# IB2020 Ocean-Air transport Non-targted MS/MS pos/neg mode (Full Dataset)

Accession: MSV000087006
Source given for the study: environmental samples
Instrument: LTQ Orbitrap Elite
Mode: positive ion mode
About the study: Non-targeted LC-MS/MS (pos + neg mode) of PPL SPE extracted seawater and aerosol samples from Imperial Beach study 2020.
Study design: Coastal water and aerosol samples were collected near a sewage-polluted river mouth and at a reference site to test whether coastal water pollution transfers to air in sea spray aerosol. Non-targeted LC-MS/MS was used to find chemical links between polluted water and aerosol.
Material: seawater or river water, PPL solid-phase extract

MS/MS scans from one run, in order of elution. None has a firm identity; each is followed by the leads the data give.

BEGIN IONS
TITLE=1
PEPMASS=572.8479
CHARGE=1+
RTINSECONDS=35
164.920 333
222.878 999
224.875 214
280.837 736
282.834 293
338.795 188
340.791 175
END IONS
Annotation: Reads as inorganic or metal-containing ion.

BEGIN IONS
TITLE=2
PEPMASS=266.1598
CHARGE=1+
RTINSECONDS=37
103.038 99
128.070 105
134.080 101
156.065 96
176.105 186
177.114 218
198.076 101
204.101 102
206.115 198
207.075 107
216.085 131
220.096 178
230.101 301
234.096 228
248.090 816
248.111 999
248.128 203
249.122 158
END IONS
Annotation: Tentative composition C11H24NO6+. This spectrum alone may not be enough to confirm it.

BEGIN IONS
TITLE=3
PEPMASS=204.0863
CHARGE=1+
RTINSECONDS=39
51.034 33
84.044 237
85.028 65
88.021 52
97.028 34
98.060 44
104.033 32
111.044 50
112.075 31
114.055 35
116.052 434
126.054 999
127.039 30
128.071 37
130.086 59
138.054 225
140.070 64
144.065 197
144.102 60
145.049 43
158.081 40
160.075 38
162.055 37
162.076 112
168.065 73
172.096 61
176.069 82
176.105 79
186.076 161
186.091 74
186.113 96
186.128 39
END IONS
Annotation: Losses from the precursor: H2O to 186.076, C2H2O to 162.076, C2H4O2 to 144.065. Tentatively N-acetylglucosamine, CC(=O)NC1C(O)OC(CO)C(O)C1O or a related isomer (C8H15NO6, [M+H-H2O]+). Likely class: Organooxygen compounds.

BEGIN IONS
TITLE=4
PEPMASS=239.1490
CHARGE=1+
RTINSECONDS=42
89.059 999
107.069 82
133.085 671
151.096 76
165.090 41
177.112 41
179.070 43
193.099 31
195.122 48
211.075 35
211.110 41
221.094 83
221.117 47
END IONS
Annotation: Low-mass fragments fit 151.096 C6H15O4+, 133.085 C6H13O3+, 107.069 C4H11O3+, 89.059 C4H9O2+. Ranked ion formulas (unconfirmed): C10H23O6+ (score 0.75, explains 53%). Top candidate: [M+H]+ of C10H22O6. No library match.

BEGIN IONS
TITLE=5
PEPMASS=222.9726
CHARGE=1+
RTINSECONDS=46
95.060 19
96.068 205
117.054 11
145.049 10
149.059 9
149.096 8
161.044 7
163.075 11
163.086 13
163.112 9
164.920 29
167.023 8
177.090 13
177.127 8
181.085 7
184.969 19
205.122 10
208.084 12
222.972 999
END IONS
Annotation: No formula scored well. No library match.

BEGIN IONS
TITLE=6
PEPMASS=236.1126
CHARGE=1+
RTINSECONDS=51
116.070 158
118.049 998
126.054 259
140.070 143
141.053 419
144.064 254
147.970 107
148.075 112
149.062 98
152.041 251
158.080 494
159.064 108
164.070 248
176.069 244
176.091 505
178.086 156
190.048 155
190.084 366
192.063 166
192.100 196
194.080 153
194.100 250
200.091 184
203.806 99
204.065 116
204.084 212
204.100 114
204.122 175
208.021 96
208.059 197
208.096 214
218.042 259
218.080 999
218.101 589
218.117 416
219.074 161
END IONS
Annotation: Losses from the precursor: H2O to 218.101, 2 H2O to 200.091, C2H2O to 194.100, C2H4O2 to 176.091. The ion is C9H18NO6+. A better scan would help confirm this.

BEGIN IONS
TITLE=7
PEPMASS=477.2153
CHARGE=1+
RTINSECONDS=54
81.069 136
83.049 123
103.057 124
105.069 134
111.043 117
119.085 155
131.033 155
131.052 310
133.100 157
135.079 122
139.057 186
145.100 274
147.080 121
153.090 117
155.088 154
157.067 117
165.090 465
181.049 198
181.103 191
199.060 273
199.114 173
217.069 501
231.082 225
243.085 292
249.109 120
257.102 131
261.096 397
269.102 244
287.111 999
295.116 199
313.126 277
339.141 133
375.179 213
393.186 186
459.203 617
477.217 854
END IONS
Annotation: Losses from the precursor: H2O to 459.203. Low-mass fragments fit 145.100 C11H13+, 133.100 C10H13+, 131.033 C5H7O4+, 119.085 C9H11+, 105.069 C8H9+, 83.049 C5H7O+, 81.069 C6H9+. Ranked ion formulas (unconfirmed): C22H37O9S+ (score 0.18, explains 88%). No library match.

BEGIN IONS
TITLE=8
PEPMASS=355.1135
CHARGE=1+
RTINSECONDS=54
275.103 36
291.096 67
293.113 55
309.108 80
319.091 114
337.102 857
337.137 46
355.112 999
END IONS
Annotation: Losses from the precursor: H2O to 337.102, 2 H2O to 319.091. Likely formula C15H18N2O8 ([M+H]+, ion C15H19N2O8+).
Possible structures for C15H18N2O8 [M+H]+ (probability): 8% O=C(O)CCCC(NC=CC1=CC(C(=O)O)=NC(C(=O)O)C1)C(=O)O (in silico) | 4% Nc1c(CC(=O)O)c(N)c(CC(=O)O)c(CC(=O)O)c1CCC(=O)O | 3% Nc1c(CCC(=O)O)c(CC(=O)O)c(N)c(CC(=O)O)c1CC(=O)O | 85% other

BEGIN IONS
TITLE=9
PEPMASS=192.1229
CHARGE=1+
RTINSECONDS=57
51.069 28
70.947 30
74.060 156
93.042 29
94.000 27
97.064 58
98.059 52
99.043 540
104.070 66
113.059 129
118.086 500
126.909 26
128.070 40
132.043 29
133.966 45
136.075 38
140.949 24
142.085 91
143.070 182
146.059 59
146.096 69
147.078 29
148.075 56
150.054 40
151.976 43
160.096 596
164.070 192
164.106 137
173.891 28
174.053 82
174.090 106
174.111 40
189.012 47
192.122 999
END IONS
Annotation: Losses from the precursor: CH4O to 160.096. Likely formula C8H17NO4 ([M+H]+, ion C8H18NO4+).

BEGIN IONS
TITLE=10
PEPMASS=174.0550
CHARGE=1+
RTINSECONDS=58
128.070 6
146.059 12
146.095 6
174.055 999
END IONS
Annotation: Losses from the precursor: CO to 146.059. Likely formula C10H7NO2 ([M+H]+, ion C10H8NO2+).

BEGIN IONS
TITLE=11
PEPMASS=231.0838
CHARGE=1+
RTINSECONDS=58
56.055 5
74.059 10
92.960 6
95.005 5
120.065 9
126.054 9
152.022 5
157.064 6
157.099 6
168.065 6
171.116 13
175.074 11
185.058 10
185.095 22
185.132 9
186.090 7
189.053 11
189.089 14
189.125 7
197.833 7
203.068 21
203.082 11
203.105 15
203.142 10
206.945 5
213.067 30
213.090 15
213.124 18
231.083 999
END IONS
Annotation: Tentative composition C8H16NaO6+. This ion alone may not settle the call.

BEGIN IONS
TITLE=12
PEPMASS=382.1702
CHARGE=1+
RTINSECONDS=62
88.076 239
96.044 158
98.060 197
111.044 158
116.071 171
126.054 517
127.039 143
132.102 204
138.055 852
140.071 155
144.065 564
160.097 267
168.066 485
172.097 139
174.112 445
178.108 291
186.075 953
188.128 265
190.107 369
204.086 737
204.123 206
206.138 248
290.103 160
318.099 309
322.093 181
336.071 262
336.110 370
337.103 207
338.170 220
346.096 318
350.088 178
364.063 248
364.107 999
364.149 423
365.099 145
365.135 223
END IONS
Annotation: Losses from the precursor: C6H8O6 to 206.138. Likely formula C15H27NO10 ([M+H]+, ion C15H28NO10+).
Possible structures for C15H27NO10 [M+H]+ (probability): 10% alpha-Fucp-(1->3)-GlcpNAcOMe, COC1OC(CO)C(O)C(OC2OC(C)C(O)C(O)C2O)C1NC(C)=O | 4% COC1OC(CO)C(OC2OC(C)C(O)C(O)C2O)C(O)C1NC(C)=O | 86% other

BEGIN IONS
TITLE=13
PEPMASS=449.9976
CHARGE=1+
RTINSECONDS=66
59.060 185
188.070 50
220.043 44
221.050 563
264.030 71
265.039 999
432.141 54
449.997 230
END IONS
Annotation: Low-mass fragments fit 59.060 C2H7N2+. Ranked ion formulas (unconfirmed): C18H13ClN3O5S2+ (score 0.12, explains 78%). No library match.

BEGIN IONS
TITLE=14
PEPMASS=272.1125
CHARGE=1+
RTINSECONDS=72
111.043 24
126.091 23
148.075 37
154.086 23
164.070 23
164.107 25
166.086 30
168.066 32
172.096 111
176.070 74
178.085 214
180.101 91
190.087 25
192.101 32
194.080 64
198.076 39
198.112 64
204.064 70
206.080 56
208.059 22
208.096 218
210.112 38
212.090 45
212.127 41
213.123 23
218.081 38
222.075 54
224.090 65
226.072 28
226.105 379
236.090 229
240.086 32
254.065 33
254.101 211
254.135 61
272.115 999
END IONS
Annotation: Losses from the precursor: H2O to 254.101, 2 H2O to 236.090, CH2O2 to 226.105, CH2O2 + H2O to 208.096. Low-mass fragments fit 172.096 C8H14NO3+, 164.107 C10H14NO+, 126.091 C7H12NO+, 111.043 C6H7O2+. No formula scored well. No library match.

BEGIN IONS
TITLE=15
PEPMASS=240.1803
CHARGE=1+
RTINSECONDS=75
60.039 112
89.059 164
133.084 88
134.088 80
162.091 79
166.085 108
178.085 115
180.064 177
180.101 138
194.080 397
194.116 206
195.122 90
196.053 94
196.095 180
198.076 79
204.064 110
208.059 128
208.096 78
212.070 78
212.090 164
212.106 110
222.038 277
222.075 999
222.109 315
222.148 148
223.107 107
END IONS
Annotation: The ion is C10H26NO5+. A better scan would help confirm this.
